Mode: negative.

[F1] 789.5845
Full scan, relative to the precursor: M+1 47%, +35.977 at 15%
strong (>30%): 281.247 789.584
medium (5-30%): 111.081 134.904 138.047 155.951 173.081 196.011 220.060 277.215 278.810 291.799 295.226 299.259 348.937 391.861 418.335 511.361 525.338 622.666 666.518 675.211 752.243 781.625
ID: Tentative composition C47H81O9-. Observed at 4.3 min. CE 35.

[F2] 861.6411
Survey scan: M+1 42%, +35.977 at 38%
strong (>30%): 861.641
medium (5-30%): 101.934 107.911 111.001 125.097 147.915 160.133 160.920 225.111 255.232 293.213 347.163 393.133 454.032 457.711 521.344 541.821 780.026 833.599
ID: Tentative composition C51H89O10-. A better scan would help confirm this. Observed at 4.3 min. CE 35.

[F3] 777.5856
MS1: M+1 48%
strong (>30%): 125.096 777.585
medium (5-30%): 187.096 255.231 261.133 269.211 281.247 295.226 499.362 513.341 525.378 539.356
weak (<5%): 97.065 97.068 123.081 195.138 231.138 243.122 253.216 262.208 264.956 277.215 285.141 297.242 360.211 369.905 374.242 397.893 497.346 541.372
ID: Tentative composition C46H81O9-. Observed at 4.3 min. CE 35.

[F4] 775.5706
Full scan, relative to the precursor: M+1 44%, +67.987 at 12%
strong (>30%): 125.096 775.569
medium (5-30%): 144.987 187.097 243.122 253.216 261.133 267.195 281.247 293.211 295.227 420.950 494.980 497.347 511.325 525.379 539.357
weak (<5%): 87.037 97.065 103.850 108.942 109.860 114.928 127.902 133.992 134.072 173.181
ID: Tentative composition C46H79O9-. Observed at 4.3 min. CE 35.

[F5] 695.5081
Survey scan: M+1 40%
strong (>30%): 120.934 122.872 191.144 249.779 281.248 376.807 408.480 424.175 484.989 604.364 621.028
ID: Tentative composition C38H70F3O7-. This ion alone may not settle the call. Much of the strong signal is not assigned to this ion. Observed at 4.3 min. CE 35.

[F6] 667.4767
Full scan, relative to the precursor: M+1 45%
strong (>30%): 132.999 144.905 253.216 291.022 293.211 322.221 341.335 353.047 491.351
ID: Tentative composition C38H67O9-. This ion alone may not settle the call. Much of the strong signal is not assigned to this ion. Observed at 4.4 min. CE 35.

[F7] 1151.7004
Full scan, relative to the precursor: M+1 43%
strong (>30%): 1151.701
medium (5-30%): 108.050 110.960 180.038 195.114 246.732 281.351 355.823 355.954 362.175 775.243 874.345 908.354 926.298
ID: Tentative composition C57H103N2O21-. A better scan would help confirm this. Observed at 4.4 min. CE 35.

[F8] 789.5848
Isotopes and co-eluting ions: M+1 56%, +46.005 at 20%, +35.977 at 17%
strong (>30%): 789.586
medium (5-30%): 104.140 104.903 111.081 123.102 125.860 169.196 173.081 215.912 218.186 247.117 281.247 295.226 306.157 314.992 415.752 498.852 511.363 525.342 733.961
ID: Ion C47H81O9-, likely [M-H]- of C47H82O9; structure open. Confidence 0.73. Observed at 4.4 min. CE 35.

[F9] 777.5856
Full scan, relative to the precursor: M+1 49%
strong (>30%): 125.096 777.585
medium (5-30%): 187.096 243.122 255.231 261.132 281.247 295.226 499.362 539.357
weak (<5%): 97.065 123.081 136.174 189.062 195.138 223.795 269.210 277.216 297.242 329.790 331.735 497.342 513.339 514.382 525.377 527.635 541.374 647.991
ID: Tentative composition C46H81O9-. Observed at 4.4 min. CE 35.

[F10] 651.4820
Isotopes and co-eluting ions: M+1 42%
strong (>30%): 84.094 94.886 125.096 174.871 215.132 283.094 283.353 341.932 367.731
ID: Tentative composition C38H67O8-. This ion alone may not settle the call. Much of the strong signal is not assigned to this ion. Observed at 4.4 min. CE 35.

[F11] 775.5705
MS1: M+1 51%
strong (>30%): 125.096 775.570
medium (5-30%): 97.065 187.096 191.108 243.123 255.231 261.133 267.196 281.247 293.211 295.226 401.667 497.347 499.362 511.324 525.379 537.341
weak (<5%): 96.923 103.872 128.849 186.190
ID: Ion C46H79O9-, likely [M-H]- of C46H80O9; structure open. Confidence 0.85. Observed at 4.4 min. CE 35.

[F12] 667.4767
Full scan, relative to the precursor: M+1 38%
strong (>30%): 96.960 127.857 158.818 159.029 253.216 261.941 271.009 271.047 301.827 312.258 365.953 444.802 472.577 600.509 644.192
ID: Tentative composition C38H67O9-. This ion alone may not settle the call. Much of the strong signal is not assigned to this ion. Observed at 4.4 min. CE 35.

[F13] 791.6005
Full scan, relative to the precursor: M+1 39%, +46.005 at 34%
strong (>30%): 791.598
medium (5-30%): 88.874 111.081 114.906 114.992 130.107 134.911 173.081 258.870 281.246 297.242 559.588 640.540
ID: Tentative composition C47H83O9-. A better scan would help confirm this. Confidence 0.76. Observed at 4.4 min. CE 35.

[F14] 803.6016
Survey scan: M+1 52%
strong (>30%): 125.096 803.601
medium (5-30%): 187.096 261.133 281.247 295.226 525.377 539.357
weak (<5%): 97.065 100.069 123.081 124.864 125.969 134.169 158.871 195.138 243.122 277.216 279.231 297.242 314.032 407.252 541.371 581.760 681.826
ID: Tentative composition C48H83O9-. Observed at 4.4 min. CE 35.

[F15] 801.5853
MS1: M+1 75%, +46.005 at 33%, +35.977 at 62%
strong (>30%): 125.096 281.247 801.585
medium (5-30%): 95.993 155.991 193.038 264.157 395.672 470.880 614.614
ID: Tentative composition C48H81O9-. Observed at 4.4 min. CE 35.

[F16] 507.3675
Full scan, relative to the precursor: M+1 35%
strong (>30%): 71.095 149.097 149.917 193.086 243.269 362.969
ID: Tentative composition C30H51O6-. Confidence 0.53. Observed at 4.4 min. CE 35.

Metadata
Source: Homo sapiens
Acquired on: Obitrap ID-X Tribrid
Run details: material: tibial bone; clinical group: deceased body donor; method: HILIC, negative ESI, metabolomics; decomposition stage: Fresh; time: 2-10 days (fresh, pre-placement)
Study: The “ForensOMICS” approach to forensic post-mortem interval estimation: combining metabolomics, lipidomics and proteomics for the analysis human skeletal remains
